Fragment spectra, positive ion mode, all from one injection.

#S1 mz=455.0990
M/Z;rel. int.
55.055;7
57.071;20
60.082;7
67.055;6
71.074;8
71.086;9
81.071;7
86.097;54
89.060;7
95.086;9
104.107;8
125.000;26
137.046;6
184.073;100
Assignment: By mass alone: 104.107 C5H14NO+, 95.086 C7H11+, 86.097 C5H12N+, 71.086 C5H11+, 57.071 C4H9+. Eluted at 8.1 min.

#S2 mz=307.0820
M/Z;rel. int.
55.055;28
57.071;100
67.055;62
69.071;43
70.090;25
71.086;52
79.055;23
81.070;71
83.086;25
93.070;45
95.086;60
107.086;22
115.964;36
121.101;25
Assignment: Ion formula probably C16H11N4O3+. The call may need more than this one scan. Eluted at 8.1 min.

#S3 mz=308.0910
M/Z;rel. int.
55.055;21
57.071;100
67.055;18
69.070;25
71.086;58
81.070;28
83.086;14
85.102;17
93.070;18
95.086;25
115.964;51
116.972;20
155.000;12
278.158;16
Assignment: By mass alone: 95.086 C7H11+, 81.070 C6H9+, 71.086 C5H11+, 69.070 C5H9+, 57.071 C4H9+. Eluted at 8.1 min.

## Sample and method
Organism or sample type: Papio
Instrument: Q Exactive
Preparation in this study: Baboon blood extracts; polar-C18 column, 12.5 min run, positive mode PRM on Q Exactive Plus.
Material: blood
Method: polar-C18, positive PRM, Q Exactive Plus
Data set: Massive UTEP BB Pos PRM 04192019
